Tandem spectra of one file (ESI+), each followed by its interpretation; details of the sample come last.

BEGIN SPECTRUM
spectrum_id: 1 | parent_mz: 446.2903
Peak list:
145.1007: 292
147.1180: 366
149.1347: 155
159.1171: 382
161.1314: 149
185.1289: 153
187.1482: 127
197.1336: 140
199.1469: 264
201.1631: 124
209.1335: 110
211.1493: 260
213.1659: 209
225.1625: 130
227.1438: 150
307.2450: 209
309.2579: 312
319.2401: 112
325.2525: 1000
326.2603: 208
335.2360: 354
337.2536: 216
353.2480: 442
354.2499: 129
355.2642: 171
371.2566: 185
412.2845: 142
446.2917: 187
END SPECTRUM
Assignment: Ranked ion formulas (unconfirmed): C26H40NO5+ (score 0.51, explains 51%). Assuming C26H40NO5+: assigned ions: 355.2642 C24H35O2+, 353.2480 C24H33O2+, 335.2360 C24H31O+, 325.2525 C23H33O+, 309.2579 C23H33+, 227.1438 C16H19O+, 201.1631 C15H21+, 187.1482 C14H19+, 159.1171 C12H15+, 145.1007 C11H13+. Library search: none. Eluted at 4.8 min.

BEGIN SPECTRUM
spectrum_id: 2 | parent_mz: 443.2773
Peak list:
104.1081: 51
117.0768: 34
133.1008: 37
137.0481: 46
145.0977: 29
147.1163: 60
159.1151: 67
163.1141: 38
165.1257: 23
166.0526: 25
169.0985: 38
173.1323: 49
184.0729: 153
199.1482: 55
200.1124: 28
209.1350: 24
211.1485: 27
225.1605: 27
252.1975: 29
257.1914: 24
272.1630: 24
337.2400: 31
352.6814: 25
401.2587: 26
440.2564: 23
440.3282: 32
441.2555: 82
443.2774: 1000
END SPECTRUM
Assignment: Low-mass fragments fit 173.1323 C13H17+, 147.1163 C11H15+, 133.1008 C10H13+. No confident formula. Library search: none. Eluted at 5.3 min.

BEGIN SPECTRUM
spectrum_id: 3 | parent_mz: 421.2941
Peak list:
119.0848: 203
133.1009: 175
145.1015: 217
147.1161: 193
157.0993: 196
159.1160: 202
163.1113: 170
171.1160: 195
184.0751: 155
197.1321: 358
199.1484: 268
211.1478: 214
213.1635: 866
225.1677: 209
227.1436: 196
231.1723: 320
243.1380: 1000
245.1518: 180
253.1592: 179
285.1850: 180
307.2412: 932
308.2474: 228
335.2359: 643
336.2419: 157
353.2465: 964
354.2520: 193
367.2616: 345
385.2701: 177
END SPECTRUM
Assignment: [M+H]+ of C25H40O5; best candidate, uncertain: COC(=O)CCC(C)C1CCC2C3C(O)CC4CC(O)CCC4(C)C3CC(=O)C12C. Class: Steroids and steroid derivatives. Estimated probability 0.52. Eluted at 5.3 min.
Assigned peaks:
  353.2465 C24H33O2+
  335.2359 C24H31O+
  307.2412 C23H31+
  227.1436 C16H19O+
  213.1635 C16H21+
  211.1478 C16H19+
  199.1484 C15H19+
  197.1321 C15H17+
  171.1160 C13H15+
  163.1113 C11H15O+
  159.1160 C12H15+
  147.1161 C11H15+
  145.1015 C11H13+
  133.1009 C10H13+
  119.0848 C9H11+
Possible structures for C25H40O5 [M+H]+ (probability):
  COC(=O)CCC(C)C1CCC2C3C(O)CC4CC(O)CCC4(C)C3CC(=O)C12C: 52%
  COC(=O)CCC(C)C1CCC2C3CCC4CC(O)CCC4(C)C3C(O)C(=O)C12C: 10%
  COC1CCC2(C)C(C1)CC(O)C1C2CC(=O)C2(C)C(C(C)CCC(=O)O)CCC12 (in silico): 3%
  none of these: 35%

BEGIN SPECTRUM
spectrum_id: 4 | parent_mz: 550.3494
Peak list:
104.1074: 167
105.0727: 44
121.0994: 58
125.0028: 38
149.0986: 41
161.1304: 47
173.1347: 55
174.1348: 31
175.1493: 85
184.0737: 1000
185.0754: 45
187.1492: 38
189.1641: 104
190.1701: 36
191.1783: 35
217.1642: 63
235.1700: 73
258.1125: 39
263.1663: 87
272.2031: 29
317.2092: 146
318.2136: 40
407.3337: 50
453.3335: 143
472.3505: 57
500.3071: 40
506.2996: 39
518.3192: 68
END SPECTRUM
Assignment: Tentatively the lipid PC 19:1 (C27H52NO8P, [M+H]+). Estimated probability 0.59. Eluted at 5.5 min.
Assigned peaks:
  453.3335 C23H50O6P+
  235.1700 C15H23O2+
  189.1641 C14H21+
  104.1074 C5H14NO+

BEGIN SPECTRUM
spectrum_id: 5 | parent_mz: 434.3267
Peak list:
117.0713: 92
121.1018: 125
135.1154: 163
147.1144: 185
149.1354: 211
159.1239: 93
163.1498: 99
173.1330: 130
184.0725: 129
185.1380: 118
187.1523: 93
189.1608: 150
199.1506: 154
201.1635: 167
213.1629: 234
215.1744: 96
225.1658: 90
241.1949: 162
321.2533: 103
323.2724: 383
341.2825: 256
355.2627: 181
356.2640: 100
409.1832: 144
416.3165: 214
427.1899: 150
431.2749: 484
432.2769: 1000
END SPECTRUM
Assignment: The ion is C26H44NO4+. Some main peaks are unassigned, so the spectrum may be mixed. Eluted at 4.9 min.

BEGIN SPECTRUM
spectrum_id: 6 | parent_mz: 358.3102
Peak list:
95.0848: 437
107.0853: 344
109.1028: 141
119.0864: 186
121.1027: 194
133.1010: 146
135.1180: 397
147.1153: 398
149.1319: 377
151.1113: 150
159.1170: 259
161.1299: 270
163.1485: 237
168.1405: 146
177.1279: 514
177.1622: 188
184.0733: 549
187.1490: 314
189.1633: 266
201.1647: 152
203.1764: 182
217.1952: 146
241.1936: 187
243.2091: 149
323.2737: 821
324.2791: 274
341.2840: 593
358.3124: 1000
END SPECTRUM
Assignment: Losses from the precursor: NH3 to 341.2840, H2O + NH3 to 323.2737. Low-mass fragments fit 163.1485 C12H19+, 159.1170 C12H15+, 151.1113 C10H15O+, 133.1010 C10H13+, 107.0853 C8H11+. No confident formula. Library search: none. Eluted at 5.9 min.

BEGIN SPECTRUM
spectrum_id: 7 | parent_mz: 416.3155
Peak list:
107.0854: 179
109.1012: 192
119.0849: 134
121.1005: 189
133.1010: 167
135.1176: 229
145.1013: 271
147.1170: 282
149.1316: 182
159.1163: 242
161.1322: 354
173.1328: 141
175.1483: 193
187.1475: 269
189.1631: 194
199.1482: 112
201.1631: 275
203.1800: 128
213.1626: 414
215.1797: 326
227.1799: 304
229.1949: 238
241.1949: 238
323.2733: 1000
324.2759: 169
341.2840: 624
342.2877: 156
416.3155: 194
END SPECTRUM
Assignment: Likely Glycolithocholic acid, CC(CCC(=O)NCC(=O)O)C1CCC2C3CCC4CC(O)CCC4(C)C3CCC12C or a close isomer (C26H43NO4, [M+H-H2O]+). Class: Steroids and steroid derivatives. Estimated probability 0.89. Eluted at 4.9 min.
Assigned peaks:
  416.3155 C26H42NO3+ (precursor)
  341.2840 C24H37O+
  323.2733 C24H35+
  241.1949 C18H25+
  229.1949 C17H25+
  227.1799 C17H23+
  215.1797 C16H23+
  203.1800 C15H23+
  201.1631 C15H21+
  199.1482 C15H19+
  189.1631 C14H21+
  187.1475 C14H19+
  175.1483 C13H19+
  173.1328 C13H17+
  161.1322 C12H17+
  159.1163 C12H15+
  149.1316 C11H17+
  147.1170 C11H15+
  145.1013 C11H13+
  135.1176 C10H15+
  133.1010 C10H13+
  121.1005 C9H13+
  119.0849 C9H11+
  109.1012 C8H13+
  107.0854 C8H11+
Possible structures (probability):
  Glycolithocholic acid, CC(CCC(=O)NCC(=O)O)C1CCC2C3CCC4CC(O)CCC4(C)C3CCC12C as [M+H-H2O]+: 15%
  CC(CCC(=O)NCC(=O)O)C1CCC2C3CCC4CC=CCC4(C)C3CCC12C as [M+H]+ (in silico): 3%
  none of these: 82%

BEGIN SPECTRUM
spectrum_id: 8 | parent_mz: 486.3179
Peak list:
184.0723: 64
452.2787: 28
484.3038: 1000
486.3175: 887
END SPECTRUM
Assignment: The ion is C27H45NNaO5+. Possibly formed in the source. Eluted at 5.5 min.

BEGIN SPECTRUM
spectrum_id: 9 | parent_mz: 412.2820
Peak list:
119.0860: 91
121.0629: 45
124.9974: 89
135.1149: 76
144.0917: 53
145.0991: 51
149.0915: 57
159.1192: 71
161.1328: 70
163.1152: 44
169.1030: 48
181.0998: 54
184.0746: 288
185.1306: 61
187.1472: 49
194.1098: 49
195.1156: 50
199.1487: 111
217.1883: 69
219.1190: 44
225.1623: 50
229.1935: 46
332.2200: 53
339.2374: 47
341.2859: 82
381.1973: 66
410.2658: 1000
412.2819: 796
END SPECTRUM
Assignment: The ion is C24H39NNaO3+. This ion alone may not settle the call. Eluted at 4.9 min.

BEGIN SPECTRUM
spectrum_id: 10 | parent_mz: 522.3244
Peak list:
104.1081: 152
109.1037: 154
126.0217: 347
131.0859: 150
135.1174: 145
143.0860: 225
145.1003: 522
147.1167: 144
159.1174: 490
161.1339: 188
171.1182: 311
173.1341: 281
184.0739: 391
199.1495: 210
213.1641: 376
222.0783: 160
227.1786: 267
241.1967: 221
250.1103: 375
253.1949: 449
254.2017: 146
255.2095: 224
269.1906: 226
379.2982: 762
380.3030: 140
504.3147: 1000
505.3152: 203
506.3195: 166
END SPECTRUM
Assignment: Losses from the precursor: H2O to 504.3147. Low-mass fragments fit 147.1167 C11H15+, 131.0859 C10H11+. No confident formula. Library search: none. Eluted at 4.8 min.

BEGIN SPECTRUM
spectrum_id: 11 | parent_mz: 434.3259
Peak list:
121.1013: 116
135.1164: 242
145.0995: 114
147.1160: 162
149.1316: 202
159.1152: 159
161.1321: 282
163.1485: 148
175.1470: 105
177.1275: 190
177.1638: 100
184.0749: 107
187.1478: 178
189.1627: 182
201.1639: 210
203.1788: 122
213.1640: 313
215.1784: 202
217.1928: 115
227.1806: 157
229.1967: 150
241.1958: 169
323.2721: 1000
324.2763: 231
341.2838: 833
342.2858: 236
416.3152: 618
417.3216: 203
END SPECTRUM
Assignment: [M+H]+ of C26H43NO4; best candidate, uncertain: Glycolithocholic acid, CC(CCC(=O)NCC(=O)O)C1CCC2C3CCC4CC(O)CCC4(C)C3CCC12C. Class: Steroids and steroid derivatives. Estimated probability 0.64. Eluted at 5.6 min.
Assigned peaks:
  416.3152 C26H42NO3+
  341.2838 C24H37O+
  241.1958 C18H25+
  215.1784 C16H23+
  213.1640 C16H21+
  203.1788 C15H23+
  201.1639 C15H21+
  187.1478 C14H19+
  177.1638 C13H21+
  177.1275 C12H17O+
  163.1485 C12H19+
  161.1321 C12H17+
  149.1316 C11H17+
  147.1160 C11H15+
  135.1164 C10H15+
  121.1013 C9H13+
Possible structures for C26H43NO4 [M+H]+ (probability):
  Glycolithocholic acid, CC(CCC(=O)NCC(=O)O)C1CCC2C3CCC4CC(O)CCC4(C)C3CCC12C: 64%
  CC(CCC(=O)O)C1CCC2C3CCC4CC(OC(=O)CN)CCC4(C)C3CCC12C: 5%
  none of these: 31%

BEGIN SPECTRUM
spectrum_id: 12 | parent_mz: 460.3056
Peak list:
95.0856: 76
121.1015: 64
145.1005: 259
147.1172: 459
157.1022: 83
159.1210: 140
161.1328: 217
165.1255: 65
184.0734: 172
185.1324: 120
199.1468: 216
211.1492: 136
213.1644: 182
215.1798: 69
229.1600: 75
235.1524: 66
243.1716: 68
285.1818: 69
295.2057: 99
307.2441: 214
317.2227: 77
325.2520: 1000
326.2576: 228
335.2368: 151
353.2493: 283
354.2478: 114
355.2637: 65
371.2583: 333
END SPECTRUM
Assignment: Ion formula probably C27H42NO5+. Estimated probability 0.69. Eluted at 5.2 min.
Assigned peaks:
  371.2583 C24H35O3+
  355.2637 C24H35O2+
  335.2368 C24H31O+
  325.2520 C23H33O+
  295.2057 C21H27O+
  215.1798 C16H23+
  213.1644 C16H21+
  185.1324 C14H17+
  161.1328 C12H17+
  147.1172 C11H15+
  145.1005 C11H13+
  121.1015 C9H13+
  95.0856 C7H11+

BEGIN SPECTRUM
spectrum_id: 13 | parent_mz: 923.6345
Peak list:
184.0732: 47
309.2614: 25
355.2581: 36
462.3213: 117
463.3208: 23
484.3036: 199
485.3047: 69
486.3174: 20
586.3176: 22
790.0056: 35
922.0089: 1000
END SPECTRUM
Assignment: Ion formula probably C54H87N2O10+. This ion alone may not settle the call. Some main peaks are unassigned, so the spectrum may be mixed. Eluted at 5.2 min.

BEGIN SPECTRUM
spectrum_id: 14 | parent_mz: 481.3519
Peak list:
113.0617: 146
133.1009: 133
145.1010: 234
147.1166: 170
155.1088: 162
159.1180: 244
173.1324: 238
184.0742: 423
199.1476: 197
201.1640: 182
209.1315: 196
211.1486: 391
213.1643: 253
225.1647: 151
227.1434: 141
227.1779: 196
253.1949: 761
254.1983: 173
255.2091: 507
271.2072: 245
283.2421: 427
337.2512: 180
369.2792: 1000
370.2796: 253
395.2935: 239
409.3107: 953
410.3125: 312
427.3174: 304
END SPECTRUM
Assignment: Low-mass fragments fit 173.1324 C13H17+, 147.1166 C11H15+, 145.1010 C11H13+, 133.1009 C10H13+. No confident formula. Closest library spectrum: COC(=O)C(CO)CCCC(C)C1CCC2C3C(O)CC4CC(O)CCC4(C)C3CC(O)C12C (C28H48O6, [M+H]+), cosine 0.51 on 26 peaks; too weak to name it. Eluted at 5.5 min.

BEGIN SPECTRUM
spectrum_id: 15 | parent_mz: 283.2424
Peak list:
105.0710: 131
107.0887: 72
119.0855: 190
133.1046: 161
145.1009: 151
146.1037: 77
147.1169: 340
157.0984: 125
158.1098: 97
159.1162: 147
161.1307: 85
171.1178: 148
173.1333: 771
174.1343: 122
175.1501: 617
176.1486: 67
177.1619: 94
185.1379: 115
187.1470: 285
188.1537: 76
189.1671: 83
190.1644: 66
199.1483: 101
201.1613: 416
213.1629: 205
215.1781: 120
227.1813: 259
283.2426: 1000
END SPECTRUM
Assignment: Ion formula probably C21H31+. This ion alone may not settle the call. Eluted at 5.5 min.

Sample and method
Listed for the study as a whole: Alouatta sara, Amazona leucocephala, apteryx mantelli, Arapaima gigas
Mass spectrometer: maXis
Extract: methanol (100%)
Method: positive ESI, C18, maXis qTOF
Material: gall bladder
Order: primates
Project: BileAcid - AnimalExtracts 88 positive
Accession: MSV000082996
